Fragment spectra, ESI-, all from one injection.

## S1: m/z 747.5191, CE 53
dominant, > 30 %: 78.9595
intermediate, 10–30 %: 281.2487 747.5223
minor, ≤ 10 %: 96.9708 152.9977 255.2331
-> Probably PA 36:1, C39H75O8P, as [M+HCOO]-. This scan alone may not settle the call. (p = 0.75). RT 268 s.
Assigned peaks: m/z 78.9595 O3P-; m/z 255.2331 C16H31O2-; m/z 281.2487 C18H33O2-; m/z 747.5223 precursor

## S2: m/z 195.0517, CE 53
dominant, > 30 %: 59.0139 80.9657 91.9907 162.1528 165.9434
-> Ion formula probably C6H11O7-. This scan alone may not settle the call. (p = 0.79). RT 254 s.
Assigned peaks: m/z 59.0139 C2H3O2-

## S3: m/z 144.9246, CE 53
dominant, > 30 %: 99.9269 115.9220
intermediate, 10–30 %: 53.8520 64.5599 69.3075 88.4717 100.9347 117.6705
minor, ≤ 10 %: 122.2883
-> Likely inorganic or metal-containing ion. (p = 0.80). RT 245 s.

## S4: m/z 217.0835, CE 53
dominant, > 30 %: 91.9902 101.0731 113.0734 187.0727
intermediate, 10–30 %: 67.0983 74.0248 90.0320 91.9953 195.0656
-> Precursor loses CH2O to 187.0727. Small ions: 74.0248 C2H4NO2-. RT 261 s.

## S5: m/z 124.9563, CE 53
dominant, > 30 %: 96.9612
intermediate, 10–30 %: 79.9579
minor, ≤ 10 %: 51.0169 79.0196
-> Likely inorganic or metal-containing ion. (p = 0.65). RT 261 s.

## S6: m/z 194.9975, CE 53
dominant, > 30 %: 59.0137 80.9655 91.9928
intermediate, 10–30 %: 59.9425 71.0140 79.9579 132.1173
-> Ion C5H7O6S-, likely [M-H]- of C5H8O6S; structure open. (p = 0.76) The spectrum may be mixed. RT 245 s.
Assigned peaks: m/z 59.0137 C2H3O2-; m/z 71.0140 C3H3O2-; m/z 80.9655 HO3S-

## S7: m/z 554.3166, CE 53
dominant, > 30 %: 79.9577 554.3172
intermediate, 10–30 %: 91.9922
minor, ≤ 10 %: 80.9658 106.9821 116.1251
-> Ion C29H48NO7S-, likely [M-H]- of C29H49NO7S; structure open. Likely class: Steroids and steroid derivatives. This scan alone may not settle the call. (p = 0.83). RT 265 s.
Assigned peaks: m/z 80.9658 HO3S-; m/z 554.3172 precursor

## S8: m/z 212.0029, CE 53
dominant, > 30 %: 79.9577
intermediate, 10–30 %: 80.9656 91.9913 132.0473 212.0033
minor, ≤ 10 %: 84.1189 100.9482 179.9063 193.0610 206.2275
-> Likely inorganic or metal-containing ion. (p = 0.80). RT 254 s.

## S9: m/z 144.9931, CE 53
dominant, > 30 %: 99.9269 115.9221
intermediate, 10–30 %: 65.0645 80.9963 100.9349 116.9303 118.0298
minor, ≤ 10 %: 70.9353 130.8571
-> Likely inorganic or metal-containing ion. (p = 0.80) The spectrum may be mixed. RT 280 s.

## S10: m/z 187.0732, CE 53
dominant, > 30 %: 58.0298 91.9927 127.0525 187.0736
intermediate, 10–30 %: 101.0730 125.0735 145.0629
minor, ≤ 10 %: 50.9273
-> Ion formula probably C7H11N2O4-. Likely class: Carboxylic acids and derivatives. (p = 0.88) The spectrum may be mixed. RT 280 s.
Assigned peaks: m/z 58.0298 C2H4NO-; m/z 101.0730 C4H9N2O- (loss of C3H2O3); m/z 145.0629 C5H9N2O3- (loss of C2H2O); m/z 187.0736 precursor

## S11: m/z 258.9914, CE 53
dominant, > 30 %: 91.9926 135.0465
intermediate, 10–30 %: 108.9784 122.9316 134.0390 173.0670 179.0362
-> Composition C9H7O7S-; not identified further. This scan alone may not settle the call. RT 235 s.

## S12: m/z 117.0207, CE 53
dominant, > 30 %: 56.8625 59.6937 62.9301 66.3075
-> Ion formula probably C5HN4-. This ion alone may not settle the call. Much of the strong signal is not assigned to this ion. RT 271 s.

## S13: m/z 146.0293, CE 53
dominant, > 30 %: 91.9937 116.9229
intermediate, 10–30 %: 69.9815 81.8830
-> Likely inorganic or metal-containing ion. (p = 0.65). RT 264 s.

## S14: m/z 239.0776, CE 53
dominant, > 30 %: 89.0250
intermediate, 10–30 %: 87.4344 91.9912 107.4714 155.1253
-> Ion formula probably C8H15O8-. This scan alone may not settle the call. (p = 0.72). RT 280 s.
Assigned peaks: m/z 89.0250 C3H5O3-

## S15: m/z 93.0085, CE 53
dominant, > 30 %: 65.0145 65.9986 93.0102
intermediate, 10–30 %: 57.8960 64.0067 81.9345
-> Precursor loses HCN to 65.9986, CO to 65.0145. RT 274 s.

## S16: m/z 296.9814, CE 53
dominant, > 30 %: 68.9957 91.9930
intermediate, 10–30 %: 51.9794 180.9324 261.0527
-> Composition C5H4F6NaO6-; not identified further. This ion alone may not settle the call. Much of the strong signal is not assigned to this ion. RT 238 s.

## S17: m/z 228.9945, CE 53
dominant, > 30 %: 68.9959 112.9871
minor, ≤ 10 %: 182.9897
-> Ion formula probably C4H3F6O4-. (p = 0.84). RT 257 s.
Assigned peaks: m/z 68.9959 CF3-; m/z 182.9897 C3HF6O2- (loss of CH2O2)

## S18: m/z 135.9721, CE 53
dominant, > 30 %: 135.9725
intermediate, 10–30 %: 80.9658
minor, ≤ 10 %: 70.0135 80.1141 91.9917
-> Likely inorganic or metal-containing ion. This scan alone may not settle the call. (p = 0.78). RT 244 s.

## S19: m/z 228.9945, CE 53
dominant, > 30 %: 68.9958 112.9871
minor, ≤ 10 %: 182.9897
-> Composition C4H3F6O4-; not identified further. Likely class: Organooxygen compounds. (p = 0.99). RT 280 s.
Assigned peaks: m/z 68.9958 CF3-; m/z 182.9897 C3HF6O2- (loss of CH2O2)

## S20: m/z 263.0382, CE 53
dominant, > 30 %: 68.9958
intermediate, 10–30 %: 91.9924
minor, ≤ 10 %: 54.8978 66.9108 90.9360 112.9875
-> Ion formula probably C7H10F3O7-. This ion alone may not settle the call. (p = 0.80). RT 277 s.
Assigned peaks: m/z 68.9958 CF3-; m/z 112.9875 C4HO4-

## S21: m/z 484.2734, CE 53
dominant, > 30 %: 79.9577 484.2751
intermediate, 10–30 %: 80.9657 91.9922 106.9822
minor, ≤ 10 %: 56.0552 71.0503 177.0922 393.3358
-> [M-H]- of C25H43NO6S; probably CC(CC(=O)NCCS(=O)(=O)O)C1CCC2C3C(O)CC4CC(O)CCC4(C)C3CCC12C or a near isomer. (p = 0.70). RT 248 s.
Assigned peaks: m/z 71.0503 C4H7O-; m/z 80.9657 HO3S-; m/z 177.0922 C11H13O2-; m/z 484.2751 precursor
Chance of each structure for C25H43NO6S [M-H]-: 0.14 CC(CC(=O)NCCS(=O)(=O)O)C1CCC2C3C(O)CC4CC(O)CCC4(C)C3CCC12C; 0.07 CC12CCC(O)CC1CCC1C2CC(O)C2(C)C(CCCC(=O)NCCS(=O)(=O)O)CCC12; 0.04 CC(CC(=O)NCCS(=O)(=O)O)C1CCC2C1C(C)CC1C2C(O)CC2CC(O)CCC21C; 0.03 CC12CCCCC1CC(O)C1C2CC(O)C2(C)C(CCCC(=O)NCCS(=O)(=O)O)CCC12; 0.72 not listed

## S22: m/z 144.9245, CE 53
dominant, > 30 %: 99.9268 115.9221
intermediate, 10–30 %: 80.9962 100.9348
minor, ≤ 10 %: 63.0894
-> Likely inorganic or metal-containing ion. (p = 0.80) The spectrum may be mixed. RT 277 s.

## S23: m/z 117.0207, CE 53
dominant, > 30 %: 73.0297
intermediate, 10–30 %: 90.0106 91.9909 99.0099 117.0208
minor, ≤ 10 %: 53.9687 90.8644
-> Precursor loses H2O to 99.0099, HCN to 90.0106. Small ions: 73.0297 C3H5O2-. RT 248 s.

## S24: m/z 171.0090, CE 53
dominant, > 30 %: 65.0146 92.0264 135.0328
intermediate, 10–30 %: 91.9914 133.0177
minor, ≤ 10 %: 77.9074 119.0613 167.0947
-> Precursor loses HCl to 135.0328. RT 271 s.

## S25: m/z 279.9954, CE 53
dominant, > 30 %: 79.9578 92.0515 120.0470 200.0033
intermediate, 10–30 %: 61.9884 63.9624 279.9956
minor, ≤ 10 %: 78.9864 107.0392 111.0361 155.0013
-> Ion formula probably C8H10NO6S2-. (p = 0.84). RT 268 s.
Assigned peaks: m/z 78.9864 CH3O2S-; m/z 92.0515 C6H6N-; m/z 155.0013 C3H7O5S-; m/z 200.0033 C7H6NO4S- (loss of CH4O2S); m/z 279.9956 precursor

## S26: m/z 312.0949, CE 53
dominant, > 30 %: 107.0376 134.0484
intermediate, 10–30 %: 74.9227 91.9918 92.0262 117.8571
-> Tentatively Adenosine, Nc1ncnc2c1ncn2C1OC(CO)C(O)C1O (C10H13N5O4, [M+HCOO]-). (p = 0.66). RT 258 s.
Assigned peaks: m/z 92.0262 C4H2N3-; m/z 107.0376 C6H5NO-•; m/z 134.0484 C7H6N2O-•
Chance of each structure for C10H13N5O4 [M+HCOO]-: 0.66 Adenosine, Nc1ncnc2c1ncn2C1OC(CO)C(O)C1O; 0.34 not listed

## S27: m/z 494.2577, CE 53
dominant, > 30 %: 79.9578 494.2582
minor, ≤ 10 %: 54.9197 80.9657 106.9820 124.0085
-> Ion C26H40NO6S-, likely [M-H]- of C26H41NO6S; structure open. (p = 0.87). RT 261 s.
Assigned peaks: m/z 80.9657 HO3S-; m/z 124.0085 C2H6NO3S-; m/z 494.2582 precursor
Chance of each structure for C26H41NO6S [M-H]-: 0.06 CC(=CCC(=O)NCCS(=O)(=O)O)C1CCC2C3C(O)CC4CC(=O)CCC4(C)C3CCC12C; 0.04 CC(CCC(=O)NCCS(=O)(=O)O)C1CCC2C3C=CC4CC(=O)CCC4(C)C3CC(O)C12C (in silico); 0.90 not listed

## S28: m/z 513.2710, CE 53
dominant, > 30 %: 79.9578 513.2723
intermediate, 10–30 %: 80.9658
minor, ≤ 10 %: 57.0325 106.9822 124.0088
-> Ion C26H42NO7S-, likely [M-H]- of C26H43NO7S; structure open. The selected precursor is its M+1 isotope peak. (p = 0.85). RT 287 s.

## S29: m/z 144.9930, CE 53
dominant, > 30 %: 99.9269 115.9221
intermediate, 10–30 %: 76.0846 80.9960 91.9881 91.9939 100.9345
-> Likely inorganic or metal-containing ion. (p = 0.80) The spectrum may be mixed. RT 248 s.

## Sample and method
Mass spectrometer: Thermo Q Exactive Orbitrap
Study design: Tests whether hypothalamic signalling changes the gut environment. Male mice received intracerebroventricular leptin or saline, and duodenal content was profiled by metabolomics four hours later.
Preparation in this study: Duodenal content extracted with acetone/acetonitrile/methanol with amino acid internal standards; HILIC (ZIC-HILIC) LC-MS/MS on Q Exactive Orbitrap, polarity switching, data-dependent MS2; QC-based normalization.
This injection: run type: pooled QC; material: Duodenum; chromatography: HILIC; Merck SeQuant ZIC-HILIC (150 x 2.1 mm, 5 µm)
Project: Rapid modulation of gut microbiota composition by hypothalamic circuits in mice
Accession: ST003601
